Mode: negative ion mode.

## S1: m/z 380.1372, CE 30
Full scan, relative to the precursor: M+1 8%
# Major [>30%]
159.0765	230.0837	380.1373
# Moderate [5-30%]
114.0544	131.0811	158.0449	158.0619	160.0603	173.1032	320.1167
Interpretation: Mass differences fit C2H4O2 to 320.1167. Elutes at 1.7 min.

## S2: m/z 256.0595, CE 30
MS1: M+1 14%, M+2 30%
# Major [>30%]
119.0337 [C4H7O4-]	131.0812	173.1038
# Moderate [5-30%]
100.0385 [C4H6NO2-]	101.0224 [C4H5O3-]	115.9272	181.9857 [C4H5ClNO5- loss of C4H10O]	194.9569	195.9647	211.9967 [C5H7ClNO6- loss of C3H8]
Interpretation: Best ion formula, uncertain: C8H15ClNO6-. Another ion of the same compound would help confirm this. Elutes at 1.7 min.

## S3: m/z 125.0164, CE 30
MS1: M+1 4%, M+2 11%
# Major [>30%]
98.0054 [C4H4NS- loss of HCN]	125.0164 [C5H5N2S- precursor]
# Moderate [5-30%]
57.9741 [CNS- loss of C4H5N]
# Minor [<5%]
99.0090
Interpretation: Likely formula C5H6N2S ([M-H]-, ion C5H5N2S-). This scan alone may not settle the call. Elutes at 1.7 min.

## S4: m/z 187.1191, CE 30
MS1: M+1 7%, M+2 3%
# Major [>30%]
125.0959	131.0813 [C5H11N2O2- (*NCCCC(N)C(=O)O)]
# Moderate [5-30%]
101.0705 [C4H9N2O- loss of C3H6N2O]	145.0970 [C6H13N2O2- loss of CH2N2]	187.1192 [C7H15N4O2- precursor]
# Minor [<5%]
74.0229
Interpretation: Likely Targinine, CNC(=N)NCCCC(N)C(=O)O (C7H16N4O2, [M-H]-). Elutes at 1.7 min.
Ranked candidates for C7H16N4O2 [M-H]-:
Targinine, CNC(=N)NCCCC(N)C(=O)O 0.82
other 0.18

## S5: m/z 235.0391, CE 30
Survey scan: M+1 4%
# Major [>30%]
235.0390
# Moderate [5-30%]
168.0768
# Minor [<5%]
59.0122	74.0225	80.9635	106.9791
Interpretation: Low-mass fragments fit 74.0225 C2H4NO2-, 59.0122 C2H3O2-. Elutes at 1.8 min.

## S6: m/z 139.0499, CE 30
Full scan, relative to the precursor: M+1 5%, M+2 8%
# Major [>30%]
112.0389 [C5H6NO2- loss of HCN]
# Moderate [5-30%]
66.0334 [C4H4N- loss of C2H3NO2]	78.9574	94.0278 [C5H4NO- loss of CH3NO]	96.0435 [C5H6NO- loss of HNCO]	111.0075	139.0498 [C6H7N2O2- precursor]
# Minor [<5%]
95.0121 [C5H3O2- loss of CH4N2]	95.9325
Interpretation: Likely formula C6H8N2O2 ([M-H]-, ion C6H7N2O2-). Elutes at 1.8 min.

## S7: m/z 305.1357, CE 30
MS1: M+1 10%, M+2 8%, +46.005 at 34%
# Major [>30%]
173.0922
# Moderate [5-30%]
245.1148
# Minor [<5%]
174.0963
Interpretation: Mass differences fit C5H8O4 to 173.0922. Elutes at 1.8 min.

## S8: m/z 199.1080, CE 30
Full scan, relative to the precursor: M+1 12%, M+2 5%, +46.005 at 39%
# Major [>30%]
99.0909 [C5H11N2-]	114.0548 [C5H8NO2- loss of C4H7NO]	116.0702 [C5H10NO2- loss of C4H5NO]	155.0810 [C7H11N2O2- loss of C2H4O]	155.1177 [C8H15N2O- loss of CO2]	156.1015 [C8H14NO2- loss of HNCO]
# Moderate [5-30%]
74.0228 [C2H4NO2-]	88.0386 [C3H6NO2-]	115.0577	199.1094
Interpretation: Best ion formula, uncertain: C9H15N2O3-. Elutes at 1.8 min.

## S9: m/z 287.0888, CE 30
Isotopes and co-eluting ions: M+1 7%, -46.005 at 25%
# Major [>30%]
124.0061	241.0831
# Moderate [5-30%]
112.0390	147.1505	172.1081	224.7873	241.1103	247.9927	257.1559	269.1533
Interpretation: Mass differences fit CH2O2 to 241.0831. Elutes at 1.8 min.

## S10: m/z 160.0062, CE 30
# Major [>30%]
73.0280 [C3H5O2- loss of C2HNOS]	116.0161 [C4H6NOS- loss of CO2]	128.0340 [C5H6NO3- loss of S]
# Moderate [5-30%]
59.0124 [C2H3O2-]	71.0123 [C3H3O2- loss of C2H3NOS]	85.0280 [C4H5O2- loss of CHNOS]	101.0228 [C4H5O3- loss of CHNS]	113.0230 [C5H5O3- loss of HNS]	130.9822	160.0060 [C5H6NO3S- precursor]
Interpretation: Best ion formula, uncertain: C5H6NO3S-. Another ion of the same compound would help confirm this. The spectrum may be mixed. Elutes at 1.9 min.

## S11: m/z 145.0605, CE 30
# Major [>30%]
57.0330 [C3H5O- loss of C2H4N2O2]	59.0123 [C2H3O2- loss of C3H6N2O]	83.0487	101.0593	102.0546 [C4H8NO2- loss of HNCO]	127.0386	128.0340 [C5H6NO3- loss of NH3]	145.0607 [C5H9N2O3- precursor]
# Moderate [5-30%]
71.0122 [C3H3O2- loss of C2H6N2O]	126.0549
Interpretation: [M-H]- of C5H10N2O3; best candidate, uncertain: Glutamine, NC(=O)CCC(N)C(=O)O. The spectrum may be mixed. Elutes at 1.9 min.
Ranked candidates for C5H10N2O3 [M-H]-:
Glutamine, NC(=O)CCC(N)C(=O)O 0.59
other 0.41

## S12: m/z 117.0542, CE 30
# Major [>30%]
71.0486 [C4H7O- loss of CH2O2]	73.0279 [C3H5O2- loss of C2H4O]	74.0231	117.0543 [C5H9O3- precursor]
# Moderate [5-30%]
59.0123 [C2H3O2- loss of C3H6O]	72.0075	98.0232	99.0073	99.9243
# Minor [<5%]
72.0437
Interpretation: Best ion formula, uncertain: C5H9O3-. The spectrum may be mixed. Elutes at 2.1 min.

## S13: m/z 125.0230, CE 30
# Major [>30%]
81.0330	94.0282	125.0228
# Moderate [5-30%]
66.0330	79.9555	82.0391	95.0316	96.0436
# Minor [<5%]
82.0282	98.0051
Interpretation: Likely formula C6H6O3 ([M-H]-, ion C6H5O3-). Elutes at 2.1 min.

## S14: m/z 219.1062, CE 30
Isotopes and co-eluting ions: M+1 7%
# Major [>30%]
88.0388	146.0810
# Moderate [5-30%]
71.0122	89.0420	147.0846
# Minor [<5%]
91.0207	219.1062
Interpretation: Likely formula C9H17NO5 ([M-H]-, ion C9H16NO5-). What was isolated is the M+1 isotope of that ion. Elutes at 2.1 min.

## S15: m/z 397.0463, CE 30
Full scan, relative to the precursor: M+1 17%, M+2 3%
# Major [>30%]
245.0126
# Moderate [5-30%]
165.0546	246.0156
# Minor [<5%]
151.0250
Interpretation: Tentative formulas, best first: C12H18N2O9PS-, score 0.20; C13H17O12S-, score 0.19; C10H21O12S2-, score 0.10. Elutes at 2.1 min.

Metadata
Source: Mus musculus
Instrument: Thermo Q Exactive Orbitrap
Study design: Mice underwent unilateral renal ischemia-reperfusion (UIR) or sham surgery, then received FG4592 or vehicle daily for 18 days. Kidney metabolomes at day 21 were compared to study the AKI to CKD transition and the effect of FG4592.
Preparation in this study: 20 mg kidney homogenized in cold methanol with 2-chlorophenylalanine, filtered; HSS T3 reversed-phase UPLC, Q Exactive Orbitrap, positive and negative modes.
Sample: method: negative mode; time: day 21 after surgery; treatment: unilateral ischemia-reperfusion (UIR); material: kidney; strain: C57BL/6
Data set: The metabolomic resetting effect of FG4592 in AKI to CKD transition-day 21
